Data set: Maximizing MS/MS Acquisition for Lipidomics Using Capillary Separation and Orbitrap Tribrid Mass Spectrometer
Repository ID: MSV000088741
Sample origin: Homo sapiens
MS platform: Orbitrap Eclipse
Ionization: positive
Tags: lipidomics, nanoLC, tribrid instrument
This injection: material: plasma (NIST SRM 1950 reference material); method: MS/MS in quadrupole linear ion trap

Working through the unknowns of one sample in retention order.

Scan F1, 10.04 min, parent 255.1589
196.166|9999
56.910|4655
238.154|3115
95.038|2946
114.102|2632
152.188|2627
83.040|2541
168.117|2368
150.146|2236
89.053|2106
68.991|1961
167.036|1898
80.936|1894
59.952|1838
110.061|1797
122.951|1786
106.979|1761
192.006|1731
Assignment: Ion formula C14H23O4+; adduct and structure open. A better scan would help confirm this. Much of the strong signal is not assigned to this ion.

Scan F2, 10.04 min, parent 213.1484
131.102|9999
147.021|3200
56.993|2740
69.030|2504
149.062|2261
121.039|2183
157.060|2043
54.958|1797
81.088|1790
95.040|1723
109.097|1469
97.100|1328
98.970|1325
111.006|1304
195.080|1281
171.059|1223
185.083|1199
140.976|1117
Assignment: No annotation.

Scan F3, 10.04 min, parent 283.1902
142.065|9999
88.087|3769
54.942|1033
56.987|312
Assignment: Ion formula probably C16H27O4+. Another ion of the same compound would help confirm this. Much of the strong signal is not assigned to this ion.

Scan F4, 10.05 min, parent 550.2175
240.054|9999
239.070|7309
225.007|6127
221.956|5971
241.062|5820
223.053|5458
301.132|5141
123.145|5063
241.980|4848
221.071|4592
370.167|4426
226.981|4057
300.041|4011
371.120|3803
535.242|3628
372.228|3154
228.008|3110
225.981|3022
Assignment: No annotation.

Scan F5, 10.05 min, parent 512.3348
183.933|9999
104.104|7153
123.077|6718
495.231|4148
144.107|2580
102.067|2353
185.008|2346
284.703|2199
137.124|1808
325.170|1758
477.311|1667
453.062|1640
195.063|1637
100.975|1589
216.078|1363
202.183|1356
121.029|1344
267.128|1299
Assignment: Main product ions: 216.078 C9H15NO3P+, 121.029 C7H5O2+. Ion formula probably C24H51NO8P+. Much of the strong signal is not assigned to this ion.

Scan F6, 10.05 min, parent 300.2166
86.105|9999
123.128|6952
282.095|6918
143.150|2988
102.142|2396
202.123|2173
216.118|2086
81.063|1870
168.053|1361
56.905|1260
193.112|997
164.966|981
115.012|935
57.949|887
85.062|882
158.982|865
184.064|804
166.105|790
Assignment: Ion formula probably C16H30NO4+. A better scan would help confirm this. Much of the strong signal is not assigned to this ion.

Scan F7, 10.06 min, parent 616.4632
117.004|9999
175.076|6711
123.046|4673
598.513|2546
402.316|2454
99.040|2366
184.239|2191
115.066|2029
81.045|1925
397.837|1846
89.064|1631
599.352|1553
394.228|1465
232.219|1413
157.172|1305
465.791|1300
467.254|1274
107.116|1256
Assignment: Unassigned.

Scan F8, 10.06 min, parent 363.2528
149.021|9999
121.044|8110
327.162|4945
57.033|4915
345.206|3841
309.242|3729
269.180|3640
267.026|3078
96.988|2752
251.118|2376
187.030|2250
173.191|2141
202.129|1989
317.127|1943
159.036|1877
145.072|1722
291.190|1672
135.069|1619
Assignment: Ion formula probably C22H35O4+. Much of the strong signal is not assigned to this ion.

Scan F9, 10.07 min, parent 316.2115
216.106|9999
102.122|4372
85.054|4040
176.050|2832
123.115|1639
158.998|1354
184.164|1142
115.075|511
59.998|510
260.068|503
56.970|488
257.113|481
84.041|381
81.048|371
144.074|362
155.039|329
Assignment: Ion formula C16H30NO5+; adduct and structure open. A better scan would help confirm this. Much of the strong signal is not assigned to this ion.

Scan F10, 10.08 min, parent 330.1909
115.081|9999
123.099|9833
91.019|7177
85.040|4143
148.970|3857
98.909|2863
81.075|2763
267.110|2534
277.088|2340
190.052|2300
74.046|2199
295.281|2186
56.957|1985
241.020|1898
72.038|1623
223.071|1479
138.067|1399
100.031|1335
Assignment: No confident match or formula.

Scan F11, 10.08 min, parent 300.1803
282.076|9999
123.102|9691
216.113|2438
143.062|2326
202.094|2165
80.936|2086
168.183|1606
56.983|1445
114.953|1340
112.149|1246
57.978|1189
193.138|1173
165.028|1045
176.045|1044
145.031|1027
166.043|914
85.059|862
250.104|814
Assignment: Ion formula probably C15H26NO5+. A better scan would help confirm this. Much of the strong signal is not assigned to this ion.

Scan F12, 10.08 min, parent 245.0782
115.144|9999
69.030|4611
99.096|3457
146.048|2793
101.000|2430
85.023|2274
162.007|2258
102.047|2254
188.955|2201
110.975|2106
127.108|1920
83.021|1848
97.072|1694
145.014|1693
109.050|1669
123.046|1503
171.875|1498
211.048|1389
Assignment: Main product ions: 109.050 C3H9O4+, 69.030 C2H6NaO+. Ion formula probably C12H14NaO4+. Much of the strong signal is not assigned to this ion.

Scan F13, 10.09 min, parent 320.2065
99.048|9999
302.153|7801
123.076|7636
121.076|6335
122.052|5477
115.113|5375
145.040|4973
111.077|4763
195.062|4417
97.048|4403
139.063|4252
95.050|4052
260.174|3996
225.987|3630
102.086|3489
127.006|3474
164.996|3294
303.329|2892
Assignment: No annotation.

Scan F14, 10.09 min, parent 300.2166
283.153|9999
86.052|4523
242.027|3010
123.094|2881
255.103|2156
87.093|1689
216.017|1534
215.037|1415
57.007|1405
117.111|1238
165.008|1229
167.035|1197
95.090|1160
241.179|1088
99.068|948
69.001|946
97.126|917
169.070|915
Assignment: Ion formula probably C16H30NO4+. A better scan would help confirm this. Much of the strong signal is not assigned to this ion.

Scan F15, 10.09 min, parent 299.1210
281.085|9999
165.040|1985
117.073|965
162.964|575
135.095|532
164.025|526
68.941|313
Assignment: C17H19N2OS+; most likely C17H18N2OS as [M+H]+. No structure assigned. A better scan would help confirm this.
Structure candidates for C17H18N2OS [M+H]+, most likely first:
  Cc1ccc2nc(SCC(C)(O)c3ccccc3)[nH]c2c1 21%
  none of these 79%

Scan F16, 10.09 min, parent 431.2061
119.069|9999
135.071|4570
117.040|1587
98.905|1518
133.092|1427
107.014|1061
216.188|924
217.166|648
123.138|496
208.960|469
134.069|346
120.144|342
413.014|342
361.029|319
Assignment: Ion formula C24H31O7+; adduct and structure open. A better scan would help confirm this.

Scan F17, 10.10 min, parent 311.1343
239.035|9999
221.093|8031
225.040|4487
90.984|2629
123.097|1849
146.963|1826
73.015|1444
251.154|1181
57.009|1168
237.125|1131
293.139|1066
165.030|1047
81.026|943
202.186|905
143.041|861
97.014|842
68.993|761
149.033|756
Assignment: Likely siloxane background ion. A better scan would help confirm this.

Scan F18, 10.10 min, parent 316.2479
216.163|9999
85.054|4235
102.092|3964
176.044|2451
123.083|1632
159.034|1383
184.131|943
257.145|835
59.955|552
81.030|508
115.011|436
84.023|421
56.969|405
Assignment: Ion formula C17H34NO4+; adduct and structure open. A better scan would help confirm this. Much of the strong signal is not assigned to this ion.

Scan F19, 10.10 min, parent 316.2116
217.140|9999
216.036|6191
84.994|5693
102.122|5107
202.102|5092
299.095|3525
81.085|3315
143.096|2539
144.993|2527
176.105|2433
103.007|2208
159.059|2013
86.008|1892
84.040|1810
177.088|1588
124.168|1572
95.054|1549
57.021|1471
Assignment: Ion formula C16H30NO5+; adduct and structure open. A better scan would help confirm this. Much of the strong signal is not assigned to this ion.

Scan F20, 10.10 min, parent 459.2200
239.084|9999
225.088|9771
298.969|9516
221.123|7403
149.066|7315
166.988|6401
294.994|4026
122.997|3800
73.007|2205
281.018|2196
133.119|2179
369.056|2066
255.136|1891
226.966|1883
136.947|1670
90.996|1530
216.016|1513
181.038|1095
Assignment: Likely siloxane background ion. A better scan would help confirm this.

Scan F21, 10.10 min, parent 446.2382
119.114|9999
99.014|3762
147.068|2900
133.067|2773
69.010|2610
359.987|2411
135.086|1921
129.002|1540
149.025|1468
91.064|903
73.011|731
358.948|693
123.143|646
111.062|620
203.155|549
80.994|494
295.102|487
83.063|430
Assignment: Ion formula probably C21H36NO9+. A better scan would help confirm this. Much of the strong signal is not assigned to this ion.

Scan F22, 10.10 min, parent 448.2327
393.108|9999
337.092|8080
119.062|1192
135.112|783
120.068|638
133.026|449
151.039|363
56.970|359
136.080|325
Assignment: Ion formula probably C24H34NO7+. Another ion of the same compound would help confirm this. Much of the strong signal is not assigned to this ion.

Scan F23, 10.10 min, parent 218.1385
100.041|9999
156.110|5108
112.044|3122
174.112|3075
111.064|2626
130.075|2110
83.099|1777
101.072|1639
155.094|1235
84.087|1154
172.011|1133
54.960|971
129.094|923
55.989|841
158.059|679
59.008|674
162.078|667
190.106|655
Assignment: Peaks explained: 190.106 C8H16NO4+, 174.112 C8H16NO3+. Ion formula probably C10H20NO4+. Much of the strong signal is not assigned to this ion.

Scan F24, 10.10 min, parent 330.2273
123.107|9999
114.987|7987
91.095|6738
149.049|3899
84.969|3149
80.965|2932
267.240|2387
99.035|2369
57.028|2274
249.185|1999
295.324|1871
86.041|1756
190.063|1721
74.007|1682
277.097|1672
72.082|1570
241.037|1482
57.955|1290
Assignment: Ion formula probably C17H32NO5+. Much of the strong signal is not assigned to this ion.

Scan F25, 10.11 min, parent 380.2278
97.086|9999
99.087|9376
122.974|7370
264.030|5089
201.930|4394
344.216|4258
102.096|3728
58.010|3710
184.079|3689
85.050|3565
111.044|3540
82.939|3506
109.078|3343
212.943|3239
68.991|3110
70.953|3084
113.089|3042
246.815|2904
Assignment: No annotation.
